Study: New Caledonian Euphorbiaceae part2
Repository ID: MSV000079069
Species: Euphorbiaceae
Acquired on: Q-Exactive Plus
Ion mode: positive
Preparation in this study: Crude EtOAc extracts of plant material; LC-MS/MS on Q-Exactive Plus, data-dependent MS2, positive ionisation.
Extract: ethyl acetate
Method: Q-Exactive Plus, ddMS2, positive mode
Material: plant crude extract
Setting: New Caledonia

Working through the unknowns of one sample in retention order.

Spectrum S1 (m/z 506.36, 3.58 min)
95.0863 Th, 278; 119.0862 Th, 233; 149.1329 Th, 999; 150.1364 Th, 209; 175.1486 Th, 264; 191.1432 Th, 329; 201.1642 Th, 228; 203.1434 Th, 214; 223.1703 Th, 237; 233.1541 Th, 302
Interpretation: Fragments with one fitting formula: 119.0862 C9H11+, 95.0863 C7H11+.

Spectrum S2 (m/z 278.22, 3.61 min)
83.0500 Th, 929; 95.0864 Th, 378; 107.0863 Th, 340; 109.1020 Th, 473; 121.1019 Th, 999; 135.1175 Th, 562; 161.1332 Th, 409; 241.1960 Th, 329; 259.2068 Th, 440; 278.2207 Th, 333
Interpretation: Ion formula probably C18H29O2+. The selected precursor is its M+1 isotope peak. (p = 0.66)

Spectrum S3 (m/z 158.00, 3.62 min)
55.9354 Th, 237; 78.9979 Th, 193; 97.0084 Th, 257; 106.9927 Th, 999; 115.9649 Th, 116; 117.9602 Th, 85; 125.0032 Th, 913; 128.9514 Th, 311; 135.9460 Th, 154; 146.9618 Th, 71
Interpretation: Reads as inorganic or metal-containing ion. (p = 0.80)

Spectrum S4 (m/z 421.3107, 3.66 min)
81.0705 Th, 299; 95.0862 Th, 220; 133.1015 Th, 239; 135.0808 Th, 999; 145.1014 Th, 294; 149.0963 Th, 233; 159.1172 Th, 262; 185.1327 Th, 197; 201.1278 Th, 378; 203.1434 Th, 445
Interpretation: Fragments with one fitting formula: 149.0963 C10H13O+, 135.0808 C9H11O+, 95.0862 C7H11+, 81.0705 C6H9+.

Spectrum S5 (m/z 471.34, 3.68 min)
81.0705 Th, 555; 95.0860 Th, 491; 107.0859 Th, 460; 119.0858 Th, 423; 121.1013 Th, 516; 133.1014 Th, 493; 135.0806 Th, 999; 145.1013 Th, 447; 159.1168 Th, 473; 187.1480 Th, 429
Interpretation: Ion formula probably C30H45O4+. The selected precursor is its M+2 isotope peak. (p = 0.52)

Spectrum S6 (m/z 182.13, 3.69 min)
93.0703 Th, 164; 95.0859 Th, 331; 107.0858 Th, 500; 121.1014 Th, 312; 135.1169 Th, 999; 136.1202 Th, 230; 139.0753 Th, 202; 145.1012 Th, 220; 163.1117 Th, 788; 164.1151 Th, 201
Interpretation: Fragments with one fitting formula: 107.0858 C8H11+, 95.0859 C7H11+, 93.0703 C7H9+.

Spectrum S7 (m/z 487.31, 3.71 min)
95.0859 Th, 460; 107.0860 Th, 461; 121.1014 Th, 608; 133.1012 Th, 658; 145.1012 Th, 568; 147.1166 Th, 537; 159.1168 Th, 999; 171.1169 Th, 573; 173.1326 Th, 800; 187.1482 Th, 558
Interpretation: Fragments with one fitting formula: 171.1169 C13H15+, 107.0860 C8H11+, 95.0859 C7H11+.

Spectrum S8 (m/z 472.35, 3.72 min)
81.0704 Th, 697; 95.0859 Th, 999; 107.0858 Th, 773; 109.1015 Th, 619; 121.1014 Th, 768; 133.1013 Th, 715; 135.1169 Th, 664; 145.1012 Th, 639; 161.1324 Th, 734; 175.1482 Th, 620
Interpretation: Ion formula probably C30H47O4+. The selected precursor is its M+1 isotope peak. (p = 0.83)

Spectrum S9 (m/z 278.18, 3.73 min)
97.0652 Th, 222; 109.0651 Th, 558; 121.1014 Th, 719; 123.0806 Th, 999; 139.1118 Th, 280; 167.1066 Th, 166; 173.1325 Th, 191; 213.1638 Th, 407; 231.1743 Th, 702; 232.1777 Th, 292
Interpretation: Not annotated.

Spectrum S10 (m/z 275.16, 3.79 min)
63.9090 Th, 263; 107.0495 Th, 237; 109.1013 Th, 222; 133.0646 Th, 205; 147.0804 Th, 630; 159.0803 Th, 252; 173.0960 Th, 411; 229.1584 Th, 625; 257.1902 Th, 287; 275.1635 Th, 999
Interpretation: Fragments with one fitting formula: 109.1013 C8H13+.

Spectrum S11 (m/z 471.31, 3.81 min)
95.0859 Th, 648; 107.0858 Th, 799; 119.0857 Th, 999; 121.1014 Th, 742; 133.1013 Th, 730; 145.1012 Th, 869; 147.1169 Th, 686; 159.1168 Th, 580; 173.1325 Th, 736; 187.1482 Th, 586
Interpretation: Fragments with one fitting formula: 119.0857 C9H11+, 107.0858 C8H11+, 95.0859 C7H11+.

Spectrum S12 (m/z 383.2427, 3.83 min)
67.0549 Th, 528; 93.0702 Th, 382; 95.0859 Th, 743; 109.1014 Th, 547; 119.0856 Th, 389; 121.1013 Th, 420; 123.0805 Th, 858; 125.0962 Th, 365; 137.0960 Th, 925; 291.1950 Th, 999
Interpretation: Fragments with one fitting formula: 123.0805 C8H11O+, 119.0856 C9H11+, 109.1014 C8H13+, 95.0859 C7H11+, 67.0549 C5H7+.

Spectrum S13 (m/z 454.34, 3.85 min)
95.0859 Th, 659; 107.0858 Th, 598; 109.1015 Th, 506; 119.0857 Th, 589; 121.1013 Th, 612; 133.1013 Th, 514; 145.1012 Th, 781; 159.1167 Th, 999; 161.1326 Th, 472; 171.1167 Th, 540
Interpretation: Ion formula C30H45O3+; adduct and structure open. The selected precursor is its M+1 isotope peak. (p = 0.95)

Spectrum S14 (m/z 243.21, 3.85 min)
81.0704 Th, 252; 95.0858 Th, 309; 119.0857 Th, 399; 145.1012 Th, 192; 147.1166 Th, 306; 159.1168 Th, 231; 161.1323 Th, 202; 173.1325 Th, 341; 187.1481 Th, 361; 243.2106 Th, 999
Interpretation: Fragments with one fitting formula: 119.0857 C9H11+, 95.0858 C7H11+, 81.0704 C6H9+.

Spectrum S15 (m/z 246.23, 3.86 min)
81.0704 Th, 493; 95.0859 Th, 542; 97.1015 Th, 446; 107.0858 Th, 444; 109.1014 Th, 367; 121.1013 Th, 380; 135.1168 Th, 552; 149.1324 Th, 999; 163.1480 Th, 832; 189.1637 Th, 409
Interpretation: Ion formula probably C18H29+. The selected precursor is its M+1 isotope peak. (p = 0.78)

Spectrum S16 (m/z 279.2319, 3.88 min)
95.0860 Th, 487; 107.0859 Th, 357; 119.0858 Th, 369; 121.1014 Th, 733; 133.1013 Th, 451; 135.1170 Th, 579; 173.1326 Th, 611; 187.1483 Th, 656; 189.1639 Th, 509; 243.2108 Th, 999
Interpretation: Fragments with one fitting formula: 119.0858 C9H11+, 107.0859 C8H11+, 95.0860 C7H11+.

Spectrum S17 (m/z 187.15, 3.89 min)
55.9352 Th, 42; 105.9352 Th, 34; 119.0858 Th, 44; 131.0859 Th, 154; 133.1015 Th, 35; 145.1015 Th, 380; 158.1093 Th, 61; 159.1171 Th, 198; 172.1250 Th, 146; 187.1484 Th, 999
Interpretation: Fragments with one fitting formula: 119.0858 C9H11+.

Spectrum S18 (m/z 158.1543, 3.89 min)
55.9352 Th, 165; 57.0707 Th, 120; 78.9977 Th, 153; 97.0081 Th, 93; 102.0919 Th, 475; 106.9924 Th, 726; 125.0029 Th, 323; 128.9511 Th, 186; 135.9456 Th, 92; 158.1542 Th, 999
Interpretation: Fragments with one fitting formula: 102.0919 C5H12NO+, 57.0707 C4H9+.

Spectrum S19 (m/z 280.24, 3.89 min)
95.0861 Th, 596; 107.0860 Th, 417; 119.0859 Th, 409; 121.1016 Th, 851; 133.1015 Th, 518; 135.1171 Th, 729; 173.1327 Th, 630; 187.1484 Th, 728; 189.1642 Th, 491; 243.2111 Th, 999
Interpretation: Fragments with one fitting formula: 119.0859 C9H11+, 107.0860 C8H11+, 95.0861 C7H11+.

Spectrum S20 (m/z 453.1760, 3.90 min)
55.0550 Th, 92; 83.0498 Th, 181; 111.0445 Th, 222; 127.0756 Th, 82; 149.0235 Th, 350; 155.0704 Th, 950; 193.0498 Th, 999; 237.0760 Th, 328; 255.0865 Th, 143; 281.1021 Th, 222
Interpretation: Fragments with one fitting formula: 155.0704 C8H11O3+, 127.0756 C7H11O2+, 111.0445 C6H7O2+, 83.0498 C5H7O+, 55.0550 C4H7+.

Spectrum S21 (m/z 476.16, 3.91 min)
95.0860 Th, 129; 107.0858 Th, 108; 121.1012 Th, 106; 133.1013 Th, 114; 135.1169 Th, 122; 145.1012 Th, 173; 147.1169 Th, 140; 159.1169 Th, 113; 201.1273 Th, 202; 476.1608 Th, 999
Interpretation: Fragments with one fitting formula: 107.0858 C8H11+, 95.0860 C7H11+.

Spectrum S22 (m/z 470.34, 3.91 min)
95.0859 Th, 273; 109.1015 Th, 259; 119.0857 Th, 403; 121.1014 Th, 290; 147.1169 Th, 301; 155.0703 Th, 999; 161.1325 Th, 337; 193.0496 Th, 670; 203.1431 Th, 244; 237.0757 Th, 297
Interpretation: Fragments with one fitting formula: 155.0703 C8H11O3+, 119.0857 C9H11+, 109.1015 C8H13+, 95.0859 C7H11+.

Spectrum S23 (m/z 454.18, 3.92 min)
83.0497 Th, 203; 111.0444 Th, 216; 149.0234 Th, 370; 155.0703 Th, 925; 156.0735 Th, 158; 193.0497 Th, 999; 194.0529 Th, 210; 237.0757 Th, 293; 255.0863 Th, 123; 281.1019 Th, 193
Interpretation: Ion formula probably C22H29O10+. The selected precursor is its M+1 isotope peak. (p = 0.67)

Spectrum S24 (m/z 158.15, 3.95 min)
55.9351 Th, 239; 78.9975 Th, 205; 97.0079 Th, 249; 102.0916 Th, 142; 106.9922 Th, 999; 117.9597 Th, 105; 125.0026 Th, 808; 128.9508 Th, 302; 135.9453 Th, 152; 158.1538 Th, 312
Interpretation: Unknown.

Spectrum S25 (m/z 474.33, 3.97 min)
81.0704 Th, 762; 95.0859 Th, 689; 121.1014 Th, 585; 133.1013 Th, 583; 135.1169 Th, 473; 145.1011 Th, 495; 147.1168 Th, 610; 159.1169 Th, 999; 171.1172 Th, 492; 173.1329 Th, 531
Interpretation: Ion formula C29H45O5+; adduct and structure open. The selected precursor is its M+1 isotope peak. (p = 0.95)

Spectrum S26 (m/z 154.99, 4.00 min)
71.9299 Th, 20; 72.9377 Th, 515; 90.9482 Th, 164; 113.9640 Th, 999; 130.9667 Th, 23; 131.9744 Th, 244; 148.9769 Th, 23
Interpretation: Reads as inorganic or metal-containing ion. (p = 0.80)

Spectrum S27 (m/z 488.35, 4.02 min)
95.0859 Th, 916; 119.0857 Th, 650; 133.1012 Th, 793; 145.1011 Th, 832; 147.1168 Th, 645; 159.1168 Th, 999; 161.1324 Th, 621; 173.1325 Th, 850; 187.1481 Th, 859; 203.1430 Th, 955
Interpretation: Fragments with one fitting formula: 119.0857 C9H11+, 95.0859 C7H11+.

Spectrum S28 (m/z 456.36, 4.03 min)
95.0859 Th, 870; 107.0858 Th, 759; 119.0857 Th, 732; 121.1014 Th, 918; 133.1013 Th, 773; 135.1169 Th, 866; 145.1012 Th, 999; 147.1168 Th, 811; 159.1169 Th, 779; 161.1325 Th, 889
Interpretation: Fragments with one fitting formula: 119.0857 C9H11+, 107.0858 C8H11+, 95.0859 C7H11+.

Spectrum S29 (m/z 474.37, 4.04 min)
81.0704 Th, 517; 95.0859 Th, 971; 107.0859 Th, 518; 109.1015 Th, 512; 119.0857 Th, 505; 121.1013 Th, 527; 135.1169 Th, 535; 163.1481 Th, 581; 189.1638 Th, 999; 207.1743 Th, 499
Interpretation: Fragments with one fitting formula: 119.0857 C9H11+, 109.1015 C8H13+, 107.0859 C8H11+, 95.0859 C7H11+, 81.0704 C6H9+.

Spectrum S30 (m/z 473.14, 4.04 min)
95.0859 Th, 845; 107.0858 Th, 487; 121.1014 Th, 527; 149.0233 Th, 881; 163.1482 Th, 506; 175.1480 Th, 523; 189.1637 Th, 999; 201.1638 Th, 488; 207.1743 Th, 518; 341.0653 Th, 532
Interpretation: Fragments with one fitting formula: 107.0858 C8H11+, 95.0859 C7H11+.
